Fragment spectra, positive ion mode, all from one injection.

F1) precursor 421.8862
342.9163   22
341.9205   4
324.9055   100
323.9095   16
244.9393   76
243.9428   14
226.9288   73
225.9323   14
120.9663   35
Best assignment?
Reads as inorganic or metal-containing ion. Estimated probability 0.80. Retention time: 2.0 min.

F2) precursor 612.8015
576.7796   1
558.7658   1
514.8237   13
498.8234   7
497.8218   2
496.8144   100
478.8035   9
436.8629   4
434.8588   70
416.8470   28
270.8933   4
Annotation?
Reads as inorganic or metal-containing ion. Estimated probability 0.80. Retention time: 1.9 min.

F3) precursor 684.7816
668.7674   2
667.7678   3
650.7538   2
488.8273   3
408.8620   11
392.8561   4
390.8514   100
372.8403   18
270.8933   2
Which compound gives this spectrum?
Reads as inorganic or metal-containing ion. Estimated probability 0.80. Retention time: 1.9 min.

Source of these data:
Organism: Clostridium difficile
Acquired on: UHPLC dionex 3000- qExactive Focus
Study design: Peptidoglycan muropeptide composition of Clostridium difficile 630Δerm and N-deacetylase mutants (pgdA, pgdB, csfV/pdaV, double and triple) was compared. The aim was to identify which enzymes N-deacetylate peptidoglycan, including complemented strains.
Genotype: csfV ΔpgdA double mutant
Material: peptidoglycan muropeptides from vegetative cells
Strain: 630Δerm
Medium: sporulation medium
Time: 6 h exponential growth
Study: 2020 LCMS CdifficilePGs deacetylation
Keywords: N-deacetylase, Lysozyme, peptidoglycan
